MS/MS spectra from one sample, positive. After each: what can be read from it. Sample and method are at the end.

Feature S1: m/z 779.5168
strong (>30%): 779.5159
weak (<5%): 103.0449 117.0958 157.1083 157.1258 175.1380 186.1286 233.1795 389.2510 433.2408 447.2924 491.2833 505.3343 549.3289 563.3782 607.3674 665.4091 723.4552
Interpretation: Losses from the precursor: C4H8 to 723.4552. No formula scored well. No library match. RT = 8.9 min

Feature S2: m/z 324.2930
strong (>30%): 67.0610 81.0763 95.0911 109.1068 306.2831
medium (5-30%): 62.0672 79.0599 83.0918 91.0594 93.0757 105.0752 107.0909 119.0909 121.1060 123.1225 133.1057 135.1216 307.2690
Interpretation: Composition C20H38NO2+; not identified further. A better scan would help confirm this. Some main peaks are unassigned, so the spectrum may be mixed. RT = 7.3 min

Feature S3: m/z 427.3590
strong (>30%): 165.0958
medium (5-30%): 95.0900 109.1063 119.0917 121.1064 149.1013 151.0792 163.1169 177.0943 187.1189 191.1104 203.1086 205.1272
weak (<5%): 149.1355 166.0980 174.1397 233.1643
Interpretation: Composition C29H47O2+; not identified further. A better scan would help confirm this. Some main peaks are unassigned, so the spectrum may be mixed. RT = 8.3 min

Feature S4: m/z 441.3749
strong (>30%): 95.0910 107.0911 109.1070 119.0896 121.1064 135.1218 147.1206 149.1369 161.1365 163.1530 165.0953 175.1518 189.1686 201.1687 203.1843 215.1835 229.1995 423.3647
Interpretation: Composition C30H49O2+; not identified further. A better scan would help confirm this. Some main peaks are unassigned, so the spectrum may be mixed. RT = 7.6 min

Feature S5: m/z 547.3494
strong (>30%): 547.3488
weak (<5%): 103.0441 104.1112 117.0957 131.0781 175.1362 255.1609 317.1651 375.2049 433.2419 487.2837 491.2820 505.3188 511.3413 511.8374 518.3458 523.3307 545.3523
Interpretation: No formula scored well. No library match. RT = 7.3 min

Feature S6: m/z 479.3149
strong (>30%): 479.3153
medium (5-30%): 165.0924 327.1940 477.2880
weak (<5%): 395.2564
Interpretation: Ion formula probably C29H44NaO4+. A better scan would help confirm this. Estimated probability 0.70. RT = 7.7 min.
Peak assignments: 479.3153: precursor | 395.2564: C24H36NaO3+ | 327.1940: C19H28NaO3+ | 165.0924: C10H13O2+
Chance of each structure for C29H44O4 [M+Na]+: Callystatin A, CCC(C=CC1CC=CC(=O)O1)=CC(C)CC=CC(C)=CC(C)C(=O)C(C)C(O)C(C)CC, p=0.26 | COc1cc(C)c(OC)c(CC=C(C)CCC=C(C)CCCC(C)C(=O)CC2OC2(C)C)c1, p=0.04 | not listed, p=0.70

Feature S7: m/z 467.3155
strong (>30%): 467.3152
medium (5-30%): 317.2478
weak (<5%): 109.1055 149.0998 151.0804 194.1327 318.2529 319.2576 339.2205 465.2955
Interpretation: Ion formula probably C28H44NaO4+. A better scan would help confirm this. Estimated probability 0.82. RT = 7.3 min

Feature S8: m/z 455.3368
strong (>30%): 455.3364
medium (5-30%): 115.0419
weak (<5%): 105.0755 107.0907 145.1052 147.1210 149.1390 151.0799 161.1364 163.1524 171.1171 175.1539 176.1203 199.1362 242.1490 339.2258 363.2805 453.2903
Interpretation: Ion formula probably C24H48NaO6+. A better scan would help confirm this. RT = 7.3 min

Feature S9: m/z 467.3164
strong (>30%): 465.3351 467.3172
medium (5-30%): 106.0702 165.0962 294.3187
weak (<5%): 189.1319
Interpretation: Ion formula probably C28H44NaO4+. A better scan would help confirm this. RT = 7.4 min

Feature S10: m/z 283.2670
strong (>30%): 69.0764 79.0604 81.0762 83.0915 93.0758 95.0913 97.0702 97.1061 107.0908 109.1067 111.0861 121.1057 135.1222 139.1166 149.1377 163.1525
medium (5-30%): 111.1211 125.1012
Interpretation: Ion formula probably C18H35O2+. Some main peaks are unassigned, so the spectrum may be mixed. RT = 7.2 min

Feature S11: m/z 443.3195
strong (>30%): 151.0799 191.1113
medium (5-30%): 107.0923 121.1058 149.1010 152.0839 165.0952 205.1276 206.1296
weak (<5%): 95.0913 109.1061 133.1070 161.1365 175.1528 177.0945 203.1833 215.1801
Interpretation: Ion formula probably C28H43O4+. A better scan would help confirm this. Some main peaks are unassigned, so the spectrum may be mixed. RT = 7.9 min

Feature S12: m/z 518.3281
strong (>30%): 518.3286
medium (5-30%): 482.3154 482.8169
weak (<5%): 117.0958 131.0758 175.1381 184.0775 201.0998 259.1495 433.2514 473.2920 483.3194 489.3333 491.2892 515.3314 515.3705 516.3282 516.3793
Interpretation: Ion formula probably C26H49NO7P+. A better scan would help confirm this. RT = 7.1 min

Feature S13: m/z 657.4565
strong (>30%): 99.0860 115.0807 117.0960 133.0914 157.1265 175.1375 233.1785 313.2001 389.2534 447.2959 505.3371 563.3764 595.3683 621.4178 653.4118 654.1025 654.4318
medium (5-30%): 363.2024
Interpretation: Ion formula probably C34H66NaO10+. The call may need more than this one scan. Some main peaks are unassigned, so the spectrum may be mixed. RT = 9.6 min

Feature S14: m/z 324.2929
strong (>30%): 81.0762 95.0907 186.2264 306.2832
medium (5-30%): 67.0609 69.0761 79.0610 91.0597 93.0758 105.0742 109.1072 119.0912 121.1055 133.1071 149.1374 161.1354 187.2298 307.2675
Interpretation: Composition C20H38NO2+; not identified further. Some main peaks are unassigned, so the spectrum may be mixed. RT = 7.4 min

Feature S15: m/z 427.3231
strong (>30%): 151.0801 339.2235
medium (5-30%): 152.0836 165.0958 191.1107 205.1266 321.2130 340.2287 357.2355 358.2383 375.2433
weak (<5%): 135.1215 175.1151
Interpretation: Likely formula C28H42O3 ([M+H]+, ion C28H43O3+). Some main peaks are unassigned, so the spectrum may be mixed. RT = 7.2 min

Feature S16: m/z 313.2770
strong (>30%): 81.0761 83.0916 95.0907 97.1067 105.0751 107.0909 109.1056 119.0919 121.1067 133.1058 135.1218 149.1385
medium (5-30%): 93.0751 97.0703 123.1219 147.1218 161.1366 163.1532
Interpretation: Ion formula probably C19H37O3+. Some main peaks are unassigned, so the spectrum may be mixed. RT = 7.7 min

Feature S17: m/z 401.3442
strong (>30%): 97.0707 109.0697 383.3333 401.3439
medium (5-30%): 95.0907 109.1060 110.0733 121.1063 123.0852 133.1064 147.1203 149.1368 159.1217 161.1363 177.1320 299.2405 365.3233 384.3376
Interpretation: Likely formula C27H44O2 ([M+H]+, ion C27H45O2+). Some main peaks are unassigned, so the spectrum may be mixed. RT = 8.2 min

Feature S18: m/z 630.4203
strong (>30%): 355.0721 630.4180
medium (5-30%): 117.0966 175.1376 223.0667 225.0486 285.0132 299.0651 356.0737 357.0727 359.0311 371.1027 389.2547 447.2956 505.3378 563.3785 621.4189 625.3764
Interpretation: Reads as siloxane background ion. Estimated probability 0.95. RT = 9.0 min

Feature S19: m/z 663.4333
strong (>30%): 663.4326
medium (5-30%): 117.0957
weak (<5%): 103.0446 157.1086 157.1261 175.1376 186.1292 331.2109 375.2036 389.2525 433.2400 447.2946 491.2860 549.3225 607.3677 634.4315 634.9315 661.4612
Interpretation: Losses from the precursor: C4H8 to 607.3677. No formula scored well. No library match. RT = 8.2 min

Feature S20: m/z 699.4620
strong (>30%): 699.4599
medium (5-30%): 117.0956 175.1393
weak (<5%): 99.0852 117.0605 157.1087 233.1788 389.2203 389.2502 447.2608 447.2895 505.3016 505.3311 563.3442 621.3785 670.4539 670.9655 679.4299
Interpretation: No formula scored well. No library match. RT = 8.6 min

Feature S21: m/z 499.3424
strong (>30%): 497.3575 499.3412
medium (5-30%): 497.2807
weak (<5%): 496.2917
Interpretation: Ion formula probably C29H48NaO5+. A better scan would help confirm this. RT = 8.1 min

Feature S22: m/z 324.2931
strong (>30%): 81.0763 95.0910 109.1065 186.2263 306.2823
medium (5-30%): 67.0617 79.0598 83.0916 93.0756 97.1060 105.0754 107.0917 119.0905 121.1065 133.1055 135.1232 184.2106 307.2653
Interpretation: Composition C20H38NO2+; not identified further. Some main peaks are unassigned, so the spectrum may be mixed. RT = 7.4 min

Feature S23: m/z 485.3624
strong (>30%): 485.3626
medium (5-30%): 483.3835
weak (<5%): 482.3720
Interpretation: Composition C29H50NaO4+; not identified further. This ion alone may not settle the call. RT = 8.3 min

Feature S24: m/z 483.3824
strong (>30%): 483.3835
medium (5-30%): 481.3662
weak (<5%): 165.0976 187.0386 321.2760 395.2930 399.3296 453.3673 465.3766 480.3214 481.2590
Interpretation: Ion formula probably C30H52NaO3+. A better scan would help confirm this. RT = 8.2 min

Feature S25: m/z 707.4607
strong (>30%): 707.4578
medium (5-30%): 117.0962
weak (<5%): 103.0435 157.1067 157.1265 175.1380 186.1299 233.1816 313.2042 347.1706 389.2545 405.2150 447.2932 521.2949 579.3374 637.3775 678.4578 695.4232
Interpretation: Ion formula probably C34H68NaO13+. A better scan would help confirm this. RT = 8.1 min

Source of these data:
Sample origin: Mus musculus
Instrument: impact
Infection phase: post
Treatment: uninfected control
Extract: 50% methanol
Latitude and longitude as deposited: 32.84 N, 117.26 W
Health: healthy
Method: LC-MS C18 positive ESI, maXis Impact
Time: day 28 post-infection
Material: feces
Accession: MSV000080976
